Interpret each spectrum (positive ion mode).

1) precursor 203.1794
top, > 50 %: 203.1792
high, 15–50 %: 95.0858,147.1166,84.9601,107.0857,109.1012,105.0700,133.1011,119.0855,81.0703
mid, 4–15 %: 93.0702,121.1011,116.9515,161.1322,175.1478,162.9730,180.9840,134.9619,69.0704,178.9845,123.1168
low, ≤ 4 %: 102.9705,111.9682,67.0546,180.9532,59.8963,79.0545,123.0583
Fragments with one fitting formula: 161.1322 C12H17+, 147.1166 C11H15+, 133.1011 C10H13+, 123.1168 C9H15+, 119.0855 C9H11+, 109.1012 C8H13+, 107.0857 C8H11+, 105.0700 C8H9+, 95.0858 C7H11+, 93.0702 C7H9+, 81.0703 C6H9+, 69.0704 C5H9+, 67.0546 C5H7+. No confident formula. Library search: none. Elutes at 6.2 min.

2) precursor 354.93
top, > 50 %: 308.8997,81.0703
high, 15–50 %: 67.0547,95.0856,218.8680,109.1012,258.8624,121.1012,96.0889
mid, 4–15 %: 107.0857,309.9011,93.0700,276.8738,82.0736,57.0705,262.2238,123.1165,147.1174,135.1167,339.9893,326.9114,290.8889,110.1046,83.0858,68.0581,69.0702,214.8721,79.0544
Likely inorganic or metal-containing ion. A better scan would help confirm this. Elutes at 6.5 min.

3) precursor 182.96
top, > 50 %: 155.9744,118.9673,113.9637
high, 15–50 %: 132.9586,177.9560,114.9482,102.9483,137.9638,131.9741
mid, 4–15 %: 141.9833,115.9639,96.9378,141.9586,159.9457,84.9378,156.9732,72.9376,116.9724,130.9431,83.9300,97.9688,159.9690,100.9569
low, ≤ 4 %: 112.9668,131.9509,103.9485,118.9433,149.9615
Likely inorganic or metal-containing ion. Elutes at 6.5 min.

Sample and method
Source: Euphorbiaceae
Acquired on: Q-Exactive Plus
Preparation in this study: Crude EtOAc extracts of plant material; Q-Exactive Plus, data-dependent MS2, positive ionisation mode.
This injection: material: plant crude extract; extract: ethyl acetate; method: Q-Exactive Plus, ddMS2, positive mode; setting: New Caledonia
Project: New Caledonian Euphorbiaceae part1
Accession: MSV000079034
